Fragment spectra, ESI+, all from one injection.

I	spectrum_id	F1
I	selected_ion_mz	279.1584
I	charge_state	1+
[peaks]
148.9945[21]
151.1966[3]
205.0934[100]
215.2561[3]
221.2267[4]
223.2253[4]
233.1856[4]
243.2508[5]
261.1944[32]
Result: Ion formula probably C16H23O4+. Much of the strong signal is not assigned to this ion. Retention 7.8 min.

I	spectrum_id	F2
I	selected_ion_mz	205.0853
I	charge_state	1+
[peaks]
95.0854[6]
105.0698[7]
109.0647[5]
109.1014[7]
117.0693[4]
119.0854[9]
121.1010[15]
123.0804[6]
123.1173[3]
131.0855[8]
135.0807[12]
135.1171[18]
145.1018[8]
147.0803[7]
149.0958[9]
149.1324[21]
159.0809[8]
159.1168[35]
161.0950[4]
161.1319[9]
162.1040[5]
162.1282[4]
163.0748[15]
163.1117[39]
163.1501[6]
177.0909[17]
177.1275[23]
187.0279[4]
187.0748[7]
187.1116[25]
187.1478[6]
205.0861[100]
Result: Ion formula probably C12H13O3+. This scan alone may not settle the call. Retention 7.8 min.

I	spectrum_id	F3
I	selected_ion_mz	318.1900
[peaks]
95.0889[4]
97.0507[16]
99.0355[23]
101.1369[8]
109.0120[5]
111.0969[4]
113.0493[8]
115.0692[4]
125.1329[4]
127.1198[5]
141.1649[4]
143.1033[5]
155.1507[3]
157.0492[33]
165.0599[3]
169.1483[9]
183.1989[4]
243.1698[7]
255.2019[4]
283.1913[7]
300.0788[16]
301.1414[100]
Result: Composition C15H28NO6+; not identified further. This scan alone may not settle the call. Much of the strong signal is not assigned to this ion. Retention 7.9 min.

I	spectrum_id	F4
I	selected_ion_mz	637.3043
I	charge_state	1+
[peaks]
337.0238[7] C11H15O8P2+
393.0865[17] C15H23O8P2+
469.1179[5] C21H27O8P2+
525.1804[40] C25H35O8P2+
581.2427[100] C29H43O8P2+ (loss of C4H8)
582.2471[5]
637.3058[13] C33H51O8P2+ precursor
Result: Ion formula probably C33H51O8P2+. Another ion of the same compound would help confirm this. Retention 8.0 min.

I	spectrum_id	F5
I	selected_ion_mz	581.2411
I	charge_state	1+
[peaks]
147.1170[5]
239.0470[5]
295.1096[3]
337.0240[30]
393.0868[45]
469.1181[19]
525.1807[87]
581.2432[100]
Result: Formula candidates: C29H43O8P2+ (score 0.14, explains 97%). Neutral losses: C4H8 to 525.1807. Small ions: 147.1170 C11H15+. Retention 8.0 min.

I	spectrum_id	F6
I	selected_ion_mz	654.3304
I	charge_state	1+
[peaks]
91.9647[5]
111.9429[6]
157.1929[7]
159.0714[5]
180.1783[6]
187.8800[7]
233.2314[6]
296.7123[6]
381.9789[6]
467.0704[6]
522.7050[6]
525.1699[21]
533.1683[6]
552.5270[6]
581.2418[100] C29H43O8P2+ (loss of C4H11N)
598.4771[6]
602.2096[6]
637.3058[31] C33H51O8P2+ (loss of NH3)
643.8072[6]
Result: Ion C33H54NO8P2+, likely [M+NH4]+ of C33H50O8P2; structure open. This scan alone may not settle the call. Retention 8.2 min.
Ranked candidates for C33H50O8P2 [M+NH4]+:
  0.28 CC(C)(C)c1ccc(OP2(=O)OCC3(CO2)COP(=O)(Oc2ccc(C(C)(C)C)cc2C(C)(C)C)OC3)c(C(C)(C)C)c1
  0.72 not listed

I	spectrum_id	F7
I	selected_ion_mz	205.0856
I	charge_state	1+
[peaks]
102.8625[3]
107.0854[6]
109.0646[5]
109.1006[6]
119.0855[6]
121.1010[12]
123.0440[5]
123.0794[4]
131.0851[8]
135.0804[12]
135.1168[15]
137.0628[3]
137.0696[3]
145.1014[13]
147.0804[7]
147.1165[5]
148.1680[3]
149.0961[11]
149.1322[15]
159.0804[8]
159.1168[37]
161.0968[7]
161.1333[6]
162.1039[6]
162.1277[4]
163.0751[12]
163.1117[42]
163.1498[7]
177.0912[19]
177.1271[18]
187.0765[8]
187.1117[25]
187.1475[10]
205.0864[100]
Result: Ion formula probably C12H13O3+. This scan alone may not settle the call. Retention 8.3 min.

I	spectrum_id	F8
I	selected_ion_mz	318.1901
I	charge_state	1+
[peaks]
97.0577[18]
99.0335[27]
101.0796[10]
109.1192[10]
111.0092[4]
113.1142[10]
115.1036[9]
123.1459[6]
125.0735[8]
127.0762[8] C7H11O2+
137.1407[5]
141.1142[7]
143.1593[5]
155.0317[6]
157.0492[42] C7H9O4+
165.1363[5]
183.0763[5]
191.2094[4]
203.1861[4]
243.0874[10]
255.2351[5]
283.0948[10]
301.1891[100]
Result: Ion formula probably C15H28NO6+. Retention 8.3 min.

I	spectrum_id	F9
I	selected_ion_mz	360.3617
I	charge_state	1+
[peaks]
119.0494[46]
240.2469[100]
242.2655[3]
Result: Ion formula probably C25H46N+. This scan alone may not settle the call. Much of the strong signal is not assigned to this ion. Retention 8.4 min.

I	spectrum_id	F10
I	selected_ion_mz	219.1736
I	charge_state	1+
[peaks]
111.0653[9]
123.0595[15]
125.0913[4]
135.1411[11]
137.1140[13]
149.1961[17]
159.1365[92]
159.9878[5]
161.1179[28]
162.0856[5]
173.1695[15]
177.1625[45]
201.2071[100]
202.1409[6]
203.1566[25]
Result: Neutral losses: C2H2O to 177.1625, CH2O2 to 173.1695. Retention 8.4 min.

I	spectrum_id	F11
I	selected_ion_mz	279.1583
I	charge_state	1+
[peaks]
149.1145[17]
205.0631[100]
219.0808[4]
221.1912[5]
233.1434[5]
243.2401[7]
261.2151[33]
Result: Composition C16H23O4+; not identified further. This scan alone may not settle the call. Much of the strong signal is not assigned to this ion. Retention 8.5 min.

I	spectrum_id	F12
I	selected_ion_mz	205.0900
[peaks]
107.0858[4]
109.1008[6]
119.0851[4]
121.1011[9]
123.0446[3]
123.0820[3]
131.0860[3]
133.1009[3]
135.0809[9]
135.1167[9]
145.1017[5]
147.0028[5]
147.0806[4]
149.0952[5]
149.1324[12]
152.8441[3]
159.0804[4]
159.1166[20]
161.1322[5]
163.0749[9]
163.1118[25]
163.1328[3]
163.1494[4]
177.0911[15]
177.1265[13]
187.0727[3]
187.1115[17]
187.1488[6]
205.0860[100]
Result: Small ions: 159.1166 C12H15+, 133.1009 C10H13+, 109.1008 C8H13+. Retention 8.5 min.

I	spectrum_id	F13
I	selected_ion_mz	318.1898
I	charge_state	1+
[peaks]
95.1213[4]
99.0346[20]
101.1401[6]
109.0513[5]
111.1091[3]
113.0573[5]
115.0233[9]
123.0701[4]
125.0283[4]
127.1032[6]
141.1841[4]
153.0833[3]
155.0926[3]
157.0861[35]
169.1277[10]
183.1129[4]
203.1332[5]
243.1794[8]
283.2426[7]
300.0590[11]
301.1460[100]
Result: Composition C15H28NO6+; not identified further. This scan alone may not settle the call. Much of the strong signal is not assigned to this ion. Retention 8.7 min.

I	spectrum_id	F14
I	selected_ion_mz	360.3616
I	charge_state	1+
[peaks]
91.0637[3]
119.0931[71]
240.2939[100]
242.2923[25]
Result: Ion formula probably C25H46N+. Much of the strong signal is not assigned to this ion. Retention 8.8 min.

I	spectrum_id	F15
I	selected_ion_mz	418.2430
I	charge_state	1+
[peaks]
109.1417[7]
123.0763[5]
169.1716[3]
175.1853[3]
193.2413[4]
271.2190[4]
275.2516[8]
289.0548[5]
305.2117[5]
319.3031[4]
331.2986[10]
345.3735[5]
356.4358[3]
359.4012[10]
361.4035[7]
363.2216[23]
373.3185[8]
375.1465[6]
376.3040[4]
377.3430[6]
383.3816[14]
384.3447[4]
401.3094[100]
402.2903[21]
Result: Ion formula probably C20H36NO8+. This scan alone may not settle the call. Much of the strong signal is not assigned to this ion. Retention 8.9 min.

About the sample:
Source: Homo sapiens
Acquired on: LTQ Orbitrap Velos
Treatment: mock infection (no virus)
Extract: chloroform/methanol lipid phase (MPLEx)
Method: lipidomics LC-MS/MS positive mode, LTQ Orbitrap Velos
Time: 8 h
Material: hepatocarcinoma cell line cells
Title: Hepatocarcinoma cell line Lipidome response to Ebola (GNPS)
